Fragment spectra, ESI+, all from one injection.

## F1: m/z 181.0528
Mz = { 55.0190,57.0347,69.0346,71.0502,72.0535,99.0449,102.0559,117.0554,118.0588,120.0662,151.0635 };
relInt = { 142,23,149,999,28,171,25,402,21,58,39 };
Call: Small ions: 120.0662 C4H10NO3+, 117.0554 C5H9O3+, 71.0502 C4H7O+. No confident formula. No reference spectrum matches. Retention 2.8 min.

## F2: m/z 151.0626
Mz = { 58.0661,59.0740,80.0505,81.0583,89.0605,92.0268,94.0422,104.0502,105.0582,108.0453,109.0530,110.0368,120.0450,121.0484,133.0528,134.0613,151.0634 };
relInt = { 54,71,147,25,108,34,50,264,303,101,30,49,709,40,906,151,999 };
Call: Small ions: 104.0502 C7H6N+, 89.0605 C4H9O2+, 80.0505 C5H6N+. No confident formula. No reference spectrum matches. Retention 2.6 min.

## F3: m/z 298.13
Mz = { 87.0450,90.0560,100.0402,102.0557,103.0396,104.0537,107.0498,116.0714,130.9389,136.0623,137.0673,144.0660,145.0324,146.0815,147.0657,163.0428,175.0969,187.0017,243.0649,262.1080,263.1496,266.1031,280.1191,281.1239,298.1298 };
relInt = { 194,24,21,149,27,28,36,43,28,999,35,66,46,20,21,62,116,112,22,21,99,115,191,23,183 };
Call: Small ions: 144.0660 C6H10NO3+, 102.0557 C4H8NO2+, 87.0450 C4H7O2+. No confident formula. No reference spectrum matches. Retention 2.7 min.

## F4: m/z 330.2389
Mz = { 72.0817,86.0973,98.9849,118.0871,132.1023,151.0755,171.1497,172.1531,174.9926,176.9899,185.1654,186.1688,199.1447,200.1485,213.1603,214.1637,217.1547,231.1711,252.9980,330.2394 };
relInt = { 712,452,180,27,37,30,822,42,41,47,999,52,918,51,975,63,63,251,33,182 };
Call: Small ions: 86.0973 C5H12N+, 72.0817 C4H10N+. Often a marker: 86.0973 (leucine or isoleucine immonium); isomers are possible. No confident formula. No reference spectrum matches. Retention 2.5 min.

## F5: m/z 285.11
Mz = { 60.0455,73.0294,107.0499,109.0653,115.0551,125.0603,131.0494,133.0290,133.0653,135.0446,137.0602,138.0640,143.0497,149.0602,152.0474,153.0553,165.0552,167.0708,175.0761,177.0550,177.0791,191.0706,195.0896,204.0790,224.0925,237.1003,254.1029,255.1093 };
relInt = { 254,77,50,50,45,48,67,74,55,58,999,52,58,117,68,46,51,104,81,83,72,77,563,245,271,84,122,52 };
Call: Small ions: 73.0294 C3H5O2+, 60.0455 C2H6NO+. No confident formula. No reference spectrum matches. Retention 2.6 min.

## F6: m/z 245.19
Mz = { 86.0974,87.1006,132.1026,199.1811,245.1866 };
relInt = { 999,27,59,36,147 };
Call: No confident formula. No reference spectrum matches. Retention 2.7 min.

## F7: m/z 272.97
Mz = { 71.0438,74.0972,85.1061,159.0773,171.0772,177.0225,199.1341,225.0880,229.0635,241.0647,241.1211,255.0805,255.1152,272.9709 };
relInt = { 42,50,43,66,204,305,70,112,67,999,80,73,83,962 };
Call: No confident formula. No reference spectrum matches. Retention 2.7 min.

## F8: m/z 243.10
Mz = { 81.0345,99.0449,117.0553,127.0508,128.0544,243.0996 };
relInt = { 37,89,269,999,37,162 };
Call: Small ions: 127.0508 C5H7N2O2+, 117.0553 C5H9O3+, 99.0449 C5H7O2+. No confident formula. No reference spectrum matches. Retention 2.5 min.

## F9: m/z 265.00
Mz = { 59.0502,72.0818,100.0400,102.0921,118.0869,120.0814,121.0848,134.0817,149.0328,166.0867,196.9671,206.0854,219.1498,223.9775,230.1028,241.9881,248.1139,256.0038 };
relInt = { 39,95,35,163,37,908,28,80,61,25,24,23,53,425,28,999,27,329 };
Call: No confident formula. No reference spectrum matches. Retention 2.6 min.

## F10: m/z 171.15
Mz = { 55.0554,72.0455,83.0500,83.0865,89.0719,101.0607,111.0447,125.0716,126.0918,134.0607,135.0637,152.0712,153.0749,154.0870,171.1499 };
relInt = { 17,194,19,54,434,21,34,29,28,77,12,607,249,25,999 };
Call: Small ions: 89.0719 C3H9N2O+, 83.0865 C6H11+, 72.0455 C3H6NO+. No confident formula. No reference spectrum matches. Retention 2.7 min.

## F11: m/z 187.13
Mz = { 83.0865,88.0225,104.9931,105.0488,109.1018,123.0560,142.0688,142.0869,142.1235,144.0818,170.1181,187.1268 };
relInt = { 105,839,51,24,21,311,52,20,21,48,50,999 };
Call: No confident formula. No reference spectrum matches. Retention 2.8 min.

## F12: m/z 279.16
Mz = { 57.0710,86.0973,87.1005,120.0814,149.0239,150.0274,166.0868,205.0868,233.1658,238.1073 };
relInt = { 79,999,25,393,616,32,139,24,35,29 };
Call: Small ions: 120.0814 C8H10N+, 86.0973 C5H12N+. Often a marker: 120.0814 (phenylalanine immonium), 86.0973 (leucine or isoleucine immonium); isomers are possible. No confident formula. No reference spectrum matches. Retention 2.6 min.

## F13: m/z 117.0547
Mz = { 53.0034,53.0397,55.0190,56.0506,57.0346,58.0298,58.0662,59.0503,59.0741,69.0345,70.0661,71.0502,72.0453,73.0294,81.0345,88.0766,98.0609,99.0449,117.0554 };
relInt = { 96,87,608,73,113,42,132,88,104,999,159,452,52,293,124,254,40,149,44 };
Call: Small ions: 73.0294 C3H5O2+, 71.0502 C4H7O+, 69.0345 C4H5O+. No confident formula. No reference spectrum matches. Retention 2.6 min.

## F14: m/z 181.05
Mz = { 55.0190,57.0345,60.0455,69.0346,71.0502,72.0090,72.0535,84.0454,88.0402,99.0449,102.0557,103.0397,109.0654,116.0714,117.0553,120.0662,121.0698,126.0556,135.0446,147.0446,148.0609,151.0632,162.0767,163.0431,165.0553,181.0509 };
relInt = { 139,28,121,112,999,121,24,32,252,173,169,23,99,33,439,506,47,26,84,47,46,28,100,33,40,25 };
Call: Small ions: 120.0662 C4H10NO3+, 117.0553 C5H9O3+, 71.0502 C4H7O+. No confident formula. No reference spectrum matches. Retention 2.6 min.

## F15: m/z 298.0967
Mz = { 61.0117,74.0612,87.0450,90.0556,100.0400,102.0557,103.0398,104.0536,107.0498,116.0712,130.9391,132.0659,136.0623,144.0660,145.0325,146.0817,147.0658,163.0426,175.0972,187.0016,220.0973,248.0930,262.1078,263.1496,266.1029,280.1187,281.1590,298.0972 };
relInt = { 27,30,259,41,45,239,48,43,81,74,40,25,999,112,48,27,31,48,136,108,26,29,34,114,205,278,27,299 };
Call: Small ions: 144.0660 C6H10NO3+, 102.0557 C4H8NO2+, 87.0450 C4H7O2+. No confident formula. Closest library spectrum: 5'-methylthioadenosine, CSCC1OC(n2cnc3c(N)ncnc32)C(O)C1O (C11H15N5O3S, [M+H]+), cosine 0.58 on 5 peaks; too weak to name it. Retention 2.7 min.

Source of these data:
Organism or sample type: Avena barbata
Mass spectrometer: Q Exactive
Preparation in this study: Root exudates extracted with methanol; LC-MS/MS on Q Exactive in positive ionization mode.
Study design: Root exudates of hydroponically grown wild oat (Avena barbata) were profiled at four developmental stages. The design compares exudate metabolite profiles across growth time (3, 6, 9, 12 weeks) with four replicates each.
Extract: methanol
Method: positive mode, MS/MS, Q Exactive
Setting: hydroponic culture
Material: root exudate
Time: 9 weeks
Project: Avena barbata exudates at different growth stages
